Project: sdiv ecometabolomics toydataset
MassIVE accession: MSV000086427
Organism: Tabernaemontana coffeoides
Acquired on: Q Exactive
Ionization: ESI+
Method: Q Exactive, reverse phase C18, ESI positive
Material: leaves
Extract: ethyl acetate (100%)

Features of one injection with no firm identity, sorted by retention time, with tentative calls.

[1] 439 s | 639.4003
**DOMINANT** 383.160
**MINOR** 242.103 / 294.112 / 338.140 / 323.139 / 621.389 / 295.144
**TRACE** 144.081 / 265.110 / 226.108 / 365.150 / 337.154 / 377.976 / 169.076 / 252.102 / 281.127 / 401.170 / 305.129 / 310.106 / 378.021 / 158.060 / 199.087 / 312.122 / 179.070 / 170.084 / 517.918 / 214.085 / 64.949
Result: Best ion formula, uncertain: C37H55N2O7+.
Assigned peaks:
- m/z 621.389 C37H53N2O6+ (H2O lost)
- m/z 383.160 C21H23N2O5+
- m/z 365.150 C21H21N2O4+
- m/z 338.140 C20H20NO4+
- m/z 323.139 C19H19N2O3+
- m/z 295.144 C18H19N2O2+
- m/z 294.112 C18H16NO3+
- m/z 242.103 C11H16NO5+
- m/z 226.108 C11H16NO4+
- m/z 169.076 C11H9N2+
- m/z 144.081 C10H10N+

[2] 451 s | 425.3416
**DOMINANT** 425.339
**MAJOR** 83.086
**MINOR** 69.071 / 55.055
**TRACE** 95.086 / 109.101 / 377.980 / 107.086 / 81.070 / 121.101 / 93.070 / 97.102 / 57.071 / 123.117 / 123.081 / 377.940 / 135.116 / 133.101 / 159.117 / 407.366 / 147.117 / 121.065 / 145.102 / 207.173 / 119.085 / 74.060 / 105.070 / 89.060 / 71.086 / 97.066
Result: Formula candidates: C29H45O2+ (score 0.73, explains 88%). Under C29H45O2+: peaks explained: 159.117 C12H15+, 147.117 C11H15+, 145.102 C11H13+, 135.116 C10H15+, 133.101 C10H13+, 123.117 C9H15+, 123.081 C8H11O+, 121.065 C8H9O+, 119.085 C9H11+, 109.101 C8H13+, 107.086 C8H11+, 105.070 C8H9+, 97.102 C7H13+, 97.066 C6H9O+, 95.086 C7H11+, 93.070 C7H9+, 83.086 C6H11+, 81.070 C6H9+, 71.086 C5H11+, 69.071 C5H9+, 57.071 C4H9+, 55.055 C4H7+.

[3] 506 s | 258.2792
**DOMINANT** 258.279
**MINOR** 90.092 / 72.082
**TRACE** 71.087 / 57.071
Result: [M]+ of C16H36NO; a weak lead is dodecyl-(2-hydroxyethyl)-dimethylazanium, CCCCCCCCCCCC[N+](C)(C)CCO or something close to it. Class: Organonitrogen compounds.
Candidates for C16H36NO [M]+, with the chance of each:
- dodecyl-(2-hydroxyethyl)-dimethylazanium, CCCCCCCCCCCC[N+](C)(C)CCO 0.39
- something else 0.61
Assigned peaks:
- m/z 258.279 precursor
- m/z 90.092 C4H12NO+
- m/z 72.082 C4H10N+
- m/z 71.087 C5H11+
- m/z 57.071 C4H9+
